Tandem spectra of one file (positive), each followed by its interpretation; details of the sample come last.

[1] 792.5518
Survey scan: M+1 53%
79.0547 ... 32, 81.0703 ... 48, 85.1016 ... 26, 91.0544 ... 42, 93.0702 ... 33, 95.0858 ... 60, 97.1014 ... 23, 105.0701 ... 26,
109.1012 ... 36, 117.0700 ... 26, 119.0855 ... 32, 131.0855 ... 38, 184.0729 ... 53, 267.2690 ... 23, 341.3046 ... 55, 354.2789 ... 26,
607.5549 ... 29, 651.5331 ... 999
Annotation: Ion formula C45H79NO8P+; adduct and structure open. RT 10.7 min. Energy setting: 25.

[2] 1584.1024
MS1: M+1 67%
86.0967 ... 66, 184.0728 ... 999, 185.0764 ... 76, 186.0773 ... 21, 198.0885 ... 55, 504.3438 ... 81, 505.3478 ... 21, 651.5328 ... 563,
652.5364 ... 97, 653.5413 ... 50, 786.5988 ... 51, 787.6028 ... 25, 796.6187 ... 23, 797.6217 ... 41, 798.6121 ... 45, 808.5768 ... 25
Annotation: Likely the lipid PE 40:6 (C45H78NO8P, [2M+H]+). This ion alone may not settle the call. RT 10.7 min. Energy setting: 25.
Fragment ions: 504.3438 C26H51NO6P+ | 198.0885 C6H17NO4P+ | 184.0728 C5H15NO4P+ | 86.0967 C5H12N+

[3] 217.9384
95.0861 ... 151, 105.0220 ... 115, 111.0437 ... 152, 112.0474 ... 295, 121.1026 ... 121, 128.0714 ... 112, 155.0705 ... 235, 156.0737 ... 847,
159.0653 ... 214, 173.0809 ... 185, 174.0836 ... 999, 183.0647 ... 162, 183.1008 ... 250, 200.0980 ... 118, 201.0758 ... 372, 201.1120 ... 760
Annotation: No formula scored well. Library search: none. RT 10.7 min. Energy setting: 25.

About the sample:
Organism: Homo sapiens
Acquired on: ABI Sciex 6600 TripleTOF
Study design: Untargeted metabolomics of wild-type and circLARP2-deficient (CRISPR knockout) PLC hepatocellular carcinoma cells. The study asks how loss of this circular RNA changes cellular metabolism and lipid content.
Material: Cultured cells
Strain: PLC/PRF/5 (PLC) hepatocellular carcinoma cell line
Genotype: wild type
Sample: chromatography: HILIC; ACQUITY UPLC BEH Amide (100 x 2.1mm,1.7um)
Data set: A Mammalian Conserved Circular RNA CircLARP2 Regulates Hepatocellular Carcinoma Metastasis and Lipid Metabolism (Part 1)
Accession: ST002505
